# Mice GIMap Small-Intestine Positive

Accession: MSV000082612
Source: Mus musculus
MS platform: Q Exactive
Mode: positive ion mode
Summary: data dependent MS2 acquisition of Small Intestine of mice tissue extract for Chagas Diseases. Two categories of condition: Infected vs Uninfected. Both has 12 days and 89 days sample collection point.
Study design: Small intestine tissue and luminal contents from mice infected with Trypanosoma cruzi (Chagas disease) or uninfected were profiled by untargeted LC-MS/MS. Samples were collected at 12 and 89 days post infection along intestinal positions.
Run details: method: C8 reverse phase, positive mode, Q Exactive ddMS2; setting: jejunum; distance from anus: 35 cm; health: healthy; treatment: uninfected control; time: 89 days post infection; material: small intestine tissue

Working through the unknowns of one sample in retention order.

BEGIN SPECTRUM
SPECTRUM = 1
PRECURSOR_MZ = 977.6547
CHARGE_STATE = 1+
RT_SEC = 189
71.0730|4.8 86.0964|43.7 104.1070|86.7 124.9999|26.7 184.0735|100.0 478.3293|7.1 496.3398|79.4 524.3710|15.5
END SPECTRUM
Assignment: Low-mass fragments fit 104.1070 C5H14NO+, 86.0964 C5H12N+.

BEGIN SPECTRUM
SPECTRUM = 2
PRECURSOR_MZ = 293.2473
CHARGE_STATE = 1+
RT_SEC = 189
67.0544|92.2 [C5H7+] 79.0543|13.5 [C6H7+] 81.0699|100.0 [C6H9+] 93.0699|14.9 [C7H9+] 95.0856|91.7 [C7H11+] 109.1012|35.3 [C8H13+] 121.1012|10.9 [C9H13+] 123.1169|19.3 [C9H15+]
137.1326|11.5 [C10H17+] 293.2478|25.5 [C19H33O2+ (precursor)]
END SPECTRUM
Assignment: A weak lead: FA 18:3 methyl ester, C19H32O2, [M+H]+. (p = 0.84)

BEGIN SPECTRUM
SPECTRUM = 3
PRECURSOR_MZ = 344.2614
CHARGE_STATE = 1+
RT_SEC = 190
55.0546|15.8 [C4H7+] 58.9953|14.9 [C2H3S+] 60.0447|17.8 [C2H6NO+] 69.0700|15.5 [C5H9+] 81.0699|13.4 [C6H9+] 87.0264|13.7 [C4H7S+] 95.0856|14.8 [C7H11+] 106.0499|40.9
240.2687|18.9 [C16H34N+] 344.2614|100.0 [C19H38NO2S+ (precursor)]
END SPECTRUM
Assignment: Ion C19H38NO2S+, likely [M+H]+ of C19H37NO2S; structure open. A better scan would help confirm this. (p = 0.78).
Chance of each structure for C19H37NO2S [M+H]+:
- CCCCCCCCCCCCCCCC1NC(C(=O)O)CS1 (in silico): 15%
- something else: 85%

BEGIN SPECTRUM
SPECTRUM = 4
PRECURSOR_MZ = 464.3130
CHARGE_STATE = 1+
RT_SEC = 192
67.0544|38.8 [C5H7+] 81.0699|52.4 [C6H9+] 93.0699|31.8 [C7H9+] 95.0855|47.7 [C7H11+] 107.0856|33.7 [C8H11+] 126.0220|100.0 292.2999|97.6 [C20H38N+] 310.3104|70.5 [C20H40NO+]
446.3036|45.8 [C23H45NO5P+] 464.3134|57.4 [C23H47NO6P+ (precursor)]
END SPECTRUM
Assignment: A weak lead: LPE O-18:2, C23H46NO6P, [M+H]+. (p = 0.55)

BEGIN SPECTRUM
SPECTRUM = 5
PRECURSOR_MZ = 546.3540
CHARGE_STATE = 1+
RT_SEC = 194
57.0702|5.6 [C4H9+] 60.0811|6.7 [C3H10N+] 71.0731|4.1 86.0964|23.7 [C5H12N+] 104.1070|100.0 [C5H14NO+] 146.9818|12.9 [C2H5NaO4P+] 184.0735|5.8 341.3051|6.5 [C21H41O3+]
487.2797|30.4 [C23H45NaO7P+] 546.3527|20.6 [C26H54NNaO7P+ (precursor)]
END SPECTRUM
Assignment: Ion C26H54NNaO7P+, likely [M+Na]+ of C26H54NO7P; structure open. Likely class: Glycerophospholipids. (p = 0.98)

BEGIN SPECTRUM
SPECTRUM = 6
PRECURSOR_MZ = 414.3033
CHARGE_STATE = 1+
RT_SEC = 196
56.0498|47.2 [C3H6N+] 61.0109|19.7 [C2H5S+] 67.0544|6.0 [C5H7+] 69.0700|6.3 [C5H9+] 81.0700|5.3 [C6H9+] 102.0551|7.5 [C4H8NO2+] 104.0529|73.0 [C4H10NS+] 133.0319|40.5 [C5H9O2S+]
150.0584|100.0 [C5H12NO2S+] 366.3003|14.3 [C22H40NO3+]
END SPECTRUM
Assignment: Likely the lipid FA 18:1 amide of methionine (C23H43NO3S, [M+H]+). (p = 0.77)

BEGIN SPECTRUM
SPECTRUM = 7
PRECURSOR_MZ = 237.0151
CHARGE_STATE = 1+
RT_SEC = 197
61.0109|49.7 [C2H5S+] 86.0059|42.0 [C3H4NS+] 152.0165|99.6 [C7H6NOS+] 164.0165|6.1 [C8H6NOS+] 177.0118|68.3 [C8H5N2OS+] 191.0274|18.5 [C9H7N2OS+] 193.9731|16.0 237.0153|100.0 [C10H9N2OS2+ (precursor)]
END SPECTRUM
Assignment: [M+H]+ of C10H8N2OS2; best candidate, uncertain: 2-(4,5-dihydro-1,3-thiazol-2-yl)-1,3-benzothiazol-6-ol, Oc1ccc2nc(C3=NCCS3)sc2c1. Likely class: Benzothiazoles. (p = 0.51).
Chance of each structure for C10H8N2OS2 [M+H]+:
- 2-(4,5-dihydro-1,3-thiazol-2-yl)-1,3-benzothiazol-6-ol, Oc1ccc2nc(C3=NCCS3)sc2c1: 51%
- 2-(4,5-dihydro-1,3-thiazol-2-yl)-1,2-benzothiazol-3-one, O=c1c2ccccc2sn1C1=NCCS1: 4%
- 2-(4,5-dihydro-1,3-thiazol-2-yl)-1,3-benzothiazol-4-ol, Oc1cccc2sc(C3=NCCS3)nc12: 4%
- something else: 41%

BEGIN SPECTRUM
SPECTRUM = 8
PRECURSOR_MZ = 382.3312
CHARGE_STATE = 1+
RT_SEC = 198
55.0546|10.5 [C4H7+] 69.0700|4.1 [C5H9+] 72.0808|100.0 [C4H10N+] 118.0863|57.7 [C5H12NO2+] 382.3322|4.7 [C23H44NO3+ (precursor)]
END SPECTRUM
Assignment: A weak lead: FA 18:1 amide of valine, C23H43NO3, [M+H]+. (p = 0.60)

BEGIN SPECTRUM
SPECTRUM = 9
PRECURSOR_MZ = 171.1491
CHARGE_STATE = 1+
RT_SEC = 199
55.0546|5.4 [C4H7+] 72.0445|24.2 [C3H6NO+] 83.0856|5.4 [C6H11+] 84.0445|100.0 [C4H6NO+] 89.0710|20.2 [C3H9N2O+] 130.0500|70.5 171.1493|25.2 [C9H19N2O+ (precursor)]
END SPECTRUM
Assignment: Ion C9H19N2O+, likely [M+H]+ of C9H18N2O; structure open. (p = 0.79)

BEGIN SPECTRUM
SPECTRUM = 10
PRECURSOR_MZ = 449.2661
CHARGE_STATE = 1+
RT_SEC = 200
67.0544|34.1 [C5H7+] 69.0700|18.4 [C5H9+] 81.0700|38.1 [C6H9+] 95.0856|32.4 [C7H11+] 98.9842|32.8 [H4O4P+] 112.9999|100.0 [CH6O4P+] 155.0105|25.8 [C3H8O5P+] 169.0261|88.8 [C4H10O5P+]
183.0419|26.0 [C5H12O5P+] 337.2738|68.8 [C21H37O3+]
END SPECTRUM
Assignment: Tentatively CCCCCC=CCC=CCCCCCCCC(=O)OCC(O)COP(=O)(O)OC or a related isomer (C22H41O7P, [M+H]+). (p = 0.51).
Chance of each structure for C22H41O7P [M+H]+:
- CCCCCC=CCC=CCCCCCCCC(=O)OCC(O)COP(=O)(O)OC: 51%
- CCCCCC=CCC=CCCCCCCCC(=O)OC(CO)COP(=O)(O)OC (in silico): 4%
- something else: 45%

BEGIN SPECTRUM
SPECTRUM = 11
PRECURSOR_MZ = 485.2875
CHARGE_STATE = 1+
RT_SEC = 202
57.0702|25.0 [C4H9+] 71.0856|15.0 [C5H11+] 81.0700|7.4 [C6H9+] 85.1012|8.0 [C6H13+] 91.0543|7.3 [C7H7+] 95.0856|9.5 [C7H11+] 98.9843|20.9 [H4O4P+] 133.1013|17.9 [C10H13+]
155.0104|11.2 [C3H8O5P+] 313.2738|100.0 [C19H37O3+]
END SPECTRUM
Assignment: A weak lead: LPG 16:0, C22H45O9P, [M+H]+. (p = 0.65)

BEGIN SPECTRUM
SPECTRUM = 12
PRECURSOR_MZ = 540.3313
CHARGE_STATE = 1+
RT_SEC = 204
56.0498|42.7 [C3H6N+] 57.0702|26.0 [C4H9+] 88.0393|44.2 [C3H6NO2+] 98.9842|32.1 [H4O4P+] 102.0550|100.0 [C4H8NO2+] 104.1070|27.3 [C5H14NO+] 155.0104|26.1 [C3H8O5P+] 184.0733|21.8 [C5H15NO4P+]
341.3052|29.7 [C21H41O3+] 355.3207|58.9 [C22H43O3+]
END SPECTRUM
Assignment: A weak lead: LPS 19:0, C25H50NO9P, [M+H]+. (p = 0.70)

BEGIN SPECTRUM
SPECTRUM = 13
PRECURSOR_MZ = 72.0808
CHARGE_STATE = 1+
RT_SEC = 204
53.0390|3.2 55.0546|76.5 [C4H7+] 56.0498|3.6 [C3H6N+] 57.0576|20.4 72.0809|100.0 [C4H10N+ (precursor)]
END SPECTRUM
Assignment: The ion is C4H10N+. (p = 1.00)

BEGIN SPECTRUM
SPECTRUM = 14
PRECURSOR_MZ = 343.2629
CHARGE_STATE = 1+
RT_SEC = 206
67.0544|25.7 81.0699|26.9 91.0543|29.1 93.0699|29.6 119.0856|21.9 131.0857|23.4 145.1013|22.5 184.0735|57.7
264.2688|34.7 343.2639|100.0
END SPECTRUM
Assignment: Low-mass fragments fit 145.1013 C11H13+, 131.0857 C10H11+, 119.0856 C9H11+, 93.0699 C7H9+, 91.0543 C7H7+, 81.0699 C6H9+, 67.0544 C5H7+.

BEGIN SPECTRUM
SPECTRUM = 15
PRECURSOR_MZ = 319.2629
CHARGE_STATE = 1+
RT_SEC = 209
67.0544|28.9 [C5H7+] 79.0543|23.3 [C6H7+] 81.0699|32.9 [C6H9+] 93.0699|41.2 [C7H9+] 95.0856|26.4 [C7H11+] 107.0856|24.0 [C8H11+] 119.0856|22.9 [C9H11+] 121.1012|34.5 [C9H13+]
287.2371|20.0 [C20H31O+] 319.2632|100.0 [C21H35O2+ (precursor)]
END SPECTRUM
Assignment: A weak lead: FA 20:3;O methyl ester, C21H36O3, [M+H-H2O]+. (p = 0.74)
